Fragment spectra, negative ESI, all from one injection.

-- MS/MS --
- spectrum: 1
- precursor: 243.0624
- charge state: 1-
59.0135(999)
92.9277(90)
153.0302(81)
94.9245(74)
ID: Tentatively Pseudouridine, O=c1[nH]cc(C2OC(CO)C(O)C2O)c(=O)[nH]1 (C9H12N2O6, [M-H]-). The spectrum may be mixed. Elutes at 4.3 min. Collision energy 35.
Structure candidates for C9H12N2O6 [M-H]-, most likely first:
- Pseudouridine, O=c1[nH]cc(C2OC(CO)C(O)C2O)c(=O)[nH]1, p=60%
- O=c1cc(C2OC(CO)C(O)C2O)[nH]c(=O)[nH]1, p=4%
- not listed, p=36%
Peaks:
- 59.0135: C2H3O2-
- 153.0302: C6H5N2O3- (loss of C3H6O3)

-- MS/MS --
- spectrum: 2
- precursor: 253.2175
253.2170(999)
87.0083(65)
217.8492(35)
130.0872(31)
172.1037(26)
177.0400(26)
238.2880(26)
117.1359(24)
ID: Ion formula probably C16H29O2-. Elutes at 4.3 min. Collision energy 35.

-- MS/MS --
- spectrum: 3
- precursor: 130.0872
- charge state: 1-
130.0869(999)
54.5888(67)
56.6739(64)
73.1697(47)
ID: Composition C6H12NO2-; not identified further. A better scan would help confirm this. Elutes at 4.4 min. Collision energy 35.

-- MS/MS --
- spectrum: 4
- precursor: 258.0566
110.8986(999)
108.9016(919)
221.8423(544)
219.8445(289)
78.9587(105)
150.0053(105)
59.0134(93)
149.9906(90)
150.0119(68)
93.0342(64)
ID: Composition C8H15ClNO6-; not identified further. What was isolated is the M+2 isotope of that ion. The spectrum may be mixed. Elutes at 4.4 min. Collision energy 35.

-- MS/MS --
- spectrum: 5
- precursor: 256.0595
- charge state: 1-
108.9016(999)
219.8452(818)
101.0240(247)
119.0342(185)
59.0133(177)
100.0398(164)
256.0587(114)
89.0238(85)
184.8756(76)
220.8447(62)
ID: Ion C8H15ClNO6-, likely [M+Cl]- of C8H15NO6; structure open. Elutes at 4.4 min. Collision energy 35.

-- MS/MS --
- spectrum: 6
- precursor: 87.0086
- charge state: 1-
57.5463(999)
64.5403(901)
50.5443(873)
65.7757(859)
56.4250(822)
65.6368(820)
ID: Composition C3H3O3-; not identified further. Possibly formed in the source. Much of the strong signal is not assigned to this ion. Elutes at 4.4 min. Collision energy 35.

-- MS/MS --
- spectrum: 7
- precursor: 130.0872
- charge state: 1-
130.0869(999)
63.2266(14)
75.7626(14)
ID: Composition C6H12NO2-; not identified further. A better scan would help confirm this. Elutes at 4.4 min. Collision energy 35.

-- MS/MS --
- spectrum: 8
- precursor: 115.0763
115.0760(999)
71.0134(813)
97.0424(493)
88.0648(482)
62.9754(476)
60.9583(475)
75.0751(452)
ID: Composition C6H11O2-; not identified further. A better scan would help confirm this. Much of the strong signal is not assigned to this ion. Elutes at 4.5 min. Collision energy 35.

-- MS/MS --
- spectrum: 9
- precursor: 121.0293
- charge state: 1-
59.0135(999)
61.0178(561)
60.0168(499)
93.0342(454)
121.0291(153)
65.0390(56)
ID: Ion C7H5O2-, likely [M-H]- of C7H6O2; structure open. Elutes at 4.5 min. Collision energy 35.

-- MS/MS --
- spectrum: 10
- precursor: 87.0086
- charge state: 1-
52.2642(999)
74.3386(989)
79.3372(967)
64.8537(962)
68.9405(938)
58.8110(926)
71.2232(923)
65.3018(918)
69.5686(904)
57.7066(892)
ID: Composition C3H3O3-; not identified further. Possibly formed in the source. Much of the strong signal is not assigned to this ion. Elutes at 4.5 min. Collision energy 35.

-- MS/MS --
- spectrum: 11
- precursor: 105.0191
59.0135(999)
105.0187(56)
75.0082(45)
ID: Ion formula probably C3H5O4-. Elutes at 4.5 min. Collision energy 35.
Peaks:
- 59.0135: C2H3O2- (loss of CH2O2)
- 75.0082: C2H3O3- (loss of CH2O)
- 105.0187: C3H5O4- (precursor)

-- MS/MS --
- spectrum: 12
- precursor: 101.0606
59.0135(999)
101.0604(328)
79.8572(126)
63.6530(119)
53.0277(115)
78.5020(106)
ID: Composition C5H9O2-; not identified further. A better scan would help confirm this. The spectrum may be mixed. Elutes at 4.5 min. Collision energy 35.
Peaks:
- 59.0135: C2H3O2- (loss of C3H6)
- 101.0604: C5H9O2- (precursor)

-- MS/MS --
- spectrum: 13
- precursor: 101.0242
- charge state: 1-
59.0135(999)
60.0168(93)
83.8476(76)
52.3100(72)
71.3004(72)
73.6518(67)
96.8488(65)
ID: Composition C4H5O3-; not identified further. Elutes at 4.6 min. Collision energy 35.
Peaks:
- 59.0135: C2H3O2- (loss of C2H2O)

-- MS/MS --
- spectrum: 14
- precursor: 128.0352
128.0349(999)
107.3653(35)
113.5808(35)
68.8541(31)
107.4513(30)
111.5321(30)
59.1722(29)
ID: Ion formula probably C5H6NO3-. A better scan would help confirm this. Elutes at 4.6 min. Collision energy 35.

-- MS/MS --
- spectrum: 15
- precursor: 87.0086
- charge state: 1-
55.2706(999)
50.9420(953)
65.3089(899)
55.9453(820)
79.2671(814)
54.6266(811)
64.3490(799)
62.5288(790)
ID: Ion formula probably C3H3O3-. This ion alone may not settle the call. Much of the strong signal is not assigned to this ion. Elutes at 4.6 min. Collision energy 35.

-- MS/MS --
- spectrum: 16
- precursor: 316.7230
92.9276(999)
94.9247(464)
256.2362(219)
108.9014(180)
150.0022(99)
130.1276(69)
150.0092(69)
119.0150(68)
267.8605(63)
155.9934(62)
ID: Reads as inorganic or metal-containing ion. Elutes at 4.6 min. Collision energy 35.

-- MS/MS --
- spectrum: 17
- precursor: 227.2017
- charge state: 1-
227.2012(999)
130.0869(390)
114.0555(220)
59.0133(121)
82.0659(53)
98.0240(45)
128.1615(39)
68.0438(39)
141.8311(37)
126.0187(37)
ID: Ion C14H27O2-, likely [M-H]- of C14H28O2; structure open. Elutes at 4.6 min. Collision energy 35.

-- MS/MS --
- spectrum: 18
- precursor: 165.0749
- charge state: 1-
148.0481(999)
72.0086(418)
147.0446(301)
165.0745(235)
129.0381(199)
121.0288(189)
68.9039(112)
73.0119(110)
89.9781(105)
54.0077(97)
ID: Composition C9H10NO2-; not identified further. What was isolated is the M+1 isotope of that ion. Elutes at 4.6 min. Collision energy 35.

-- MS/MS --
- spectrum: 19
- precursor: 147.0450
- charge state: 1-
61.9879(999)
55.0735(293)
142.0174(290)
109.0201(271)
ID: Ion formula probably C9H7O2-. A better scan would help confirm this. Much of the strong signal is not assigned to this ion. Elutes at 4.6 min. Collision energy 35.

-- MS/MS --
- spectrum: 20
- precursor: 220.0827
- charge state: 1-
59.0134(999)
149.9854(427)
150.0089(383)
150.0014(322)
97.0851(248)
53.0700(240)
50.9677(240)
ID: Ion formula probably C8H14NO6-. Much of the strong signal is not assigned to this ion. Elutes at 4.6 min. Collision energy 35.

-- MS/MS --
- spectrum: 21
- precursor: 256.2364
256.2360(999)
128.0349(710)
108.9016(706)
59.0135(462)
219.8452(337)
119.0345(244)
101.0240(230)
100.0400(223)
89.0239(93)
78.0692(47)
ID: Ion formula probably C16H31O2-. What was isolated is the M+1 isotope of that ion. The spectrum may be mixed. Elutes at 4.6 min. Collision energy 35.

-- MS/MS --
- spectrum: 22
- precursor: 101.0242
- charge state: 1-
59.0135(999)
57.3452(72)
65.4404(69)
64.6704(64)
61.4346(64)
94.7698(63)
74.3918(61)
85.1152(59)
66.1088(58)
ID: Composition C4H5O3-; not identified further. A better scan would help confirm this. Elutes at 4.7 min. Collision energy 35.
Peaks:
- 59.0135: C2H3O2- (loss of C2H2O)

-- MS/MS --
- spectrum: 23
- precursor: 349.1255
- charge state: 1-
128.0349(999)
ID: Ion formula probably C13H21N2O9-. Elutes at 4.7 min. Collision energy 35.
Peaks:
- 128.0349: C5H6NO3-

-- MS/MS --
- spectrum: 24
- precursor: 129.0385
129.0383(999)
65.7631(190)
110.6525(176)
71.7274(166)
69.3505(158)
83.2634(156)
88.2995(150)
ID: Ion formula probably C5H6NO3-. What was isolated is the M+1 isotope of that ion. The spectrum may be mixed. Elutes at 4.7 min. Collision energy 35.

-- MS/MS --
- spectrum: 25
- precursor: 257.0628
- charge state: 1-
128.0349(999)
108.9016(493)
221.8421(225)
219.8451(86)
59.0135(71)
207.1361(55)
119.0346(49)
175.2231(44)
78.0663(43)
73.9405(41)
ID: Ion C8H15ClNO6-, likely [M+Cl]- of C8H15NO6; structure open. Class: Organooxygen compounds. What was isolated is the M+1 isotope of that ion. Elutes at 4.7 min. Collision energy 35.

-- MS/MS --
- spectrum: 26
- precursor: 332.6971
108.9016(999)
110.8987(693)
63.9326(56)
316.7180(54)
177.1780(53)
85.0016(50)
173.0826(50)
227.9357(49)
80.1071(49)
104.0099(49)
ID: Reads as inorganic or metal-containing ion. A better scan would help confirm this. Elutes at 4.7 min. Collision energy 35.

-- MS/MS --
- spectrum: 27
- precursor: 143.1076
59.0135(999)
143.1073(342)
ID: Ion C8H15O2-, likely [M-H]- of C8H16O2; structure open. A better scan would help confirm this. Elutes at 4.7 min. Collision energy 35.
Structure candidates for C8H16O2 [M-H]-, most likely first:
- Hexyl acetate, CCCCCCOC(C)=O, p=22%
- not listed, p=78%
Peaks:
- 59.0135: C2H3O2- (loss of C6H12)
- 143.1073: C8H15O2- (precursor)

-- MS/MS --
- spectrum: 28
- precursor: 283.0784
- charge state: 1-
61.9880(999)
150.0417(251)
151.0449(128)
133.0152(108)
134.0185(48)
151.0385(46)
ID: Candidate ion formulas, none certain: C8H15N2O9- (score 0.35, explains 32%). The spectrum may be mixed. Elutes at 4.7 min. Collision energy 35.

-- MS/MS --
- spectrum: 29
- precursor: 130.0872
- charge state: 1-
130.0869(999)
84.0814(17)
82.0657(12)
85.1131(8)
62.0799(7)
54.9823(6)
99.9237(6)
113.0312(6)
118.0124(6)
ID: Ion formula probably C6H12NO2-. Elutes at 4.7 min. Collision energy 35.

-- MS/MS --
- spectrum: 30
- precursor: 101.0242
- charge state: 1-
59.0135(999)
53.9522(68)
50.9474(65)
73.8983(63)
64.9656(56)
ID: Ion formula probably C4H5O3-. Elutes at 4.7 min. Collision energy 35.
Peaks:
- 59.0135: C2H3O2- (loss of C2H2O)

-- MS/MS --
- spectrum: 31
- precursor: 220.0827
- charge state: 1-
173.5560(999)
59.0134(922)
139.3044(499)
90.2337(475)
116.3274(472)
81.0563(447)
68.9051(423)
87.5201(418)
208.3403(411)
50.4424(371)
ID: Ion C8H14NO6-, likely [M-H]- of C8H15NO6; structure open. Much of the strong signal is not assigned to this ion. Elutes at 4.7 min. Collision energy 35.

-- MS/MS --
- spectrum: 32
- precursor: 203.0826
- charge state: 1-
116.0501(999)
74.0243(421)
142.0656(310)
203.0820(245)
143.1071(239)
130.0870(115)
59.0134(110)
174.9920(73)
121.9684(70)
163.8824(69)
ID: Tentatively Tryptophan, NC(Cc1c[nH]c2ccccc12)C(=O)O (C11H12N2O2, [M-H]-). Class: Indoles and derivatives. Elutes at 4.8 min. Collision energy 35.
Structure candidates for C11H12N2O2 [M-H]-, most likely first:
- Tryptophan, NC(Cc1c[nH]c2ccccc12)C(=O)O, p=55%
- not listed, p=45%
Peaks:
- 59.0134: C2H3O2-
- 74.0243: C2H4NO2-
- 116.0501: C8H6N- (loss of C3H5NO2)
- 142.0656: C10H8N- (loss of CH3NO2)
- 203.0820: C11H11N2O2- (precursor)

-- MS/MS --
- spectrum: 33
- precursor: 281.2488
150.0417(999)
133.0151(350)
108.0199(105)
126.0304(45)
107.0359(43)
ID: Ion formula probably C18H33O2-. Much of the strong signal is not assigned to this ion. Elutes at 4.8 min. Collision energy 35.

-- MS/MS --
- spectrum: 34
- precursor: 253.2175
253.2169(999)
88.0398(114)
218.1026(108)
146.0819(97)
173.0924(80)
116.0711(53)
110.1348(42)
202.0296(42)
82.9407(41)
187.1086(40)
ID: Composition C16H29O2-; not identified further. A better scan would help confirm this. Elutes at 4.8 min. Collision energy 35.

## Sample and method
Species: Vibrio cholerae
Instrument: Thermo Fusion Orbitrap
Study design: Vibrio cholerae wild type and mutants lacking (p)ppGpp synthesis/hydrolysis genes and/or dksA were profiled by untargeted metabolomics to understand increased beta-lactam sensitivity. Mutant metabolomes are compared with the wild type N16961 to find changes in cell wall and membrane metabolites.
Strain: N16961 background
Method: hilic neg
Material: bacterial cells
Sample: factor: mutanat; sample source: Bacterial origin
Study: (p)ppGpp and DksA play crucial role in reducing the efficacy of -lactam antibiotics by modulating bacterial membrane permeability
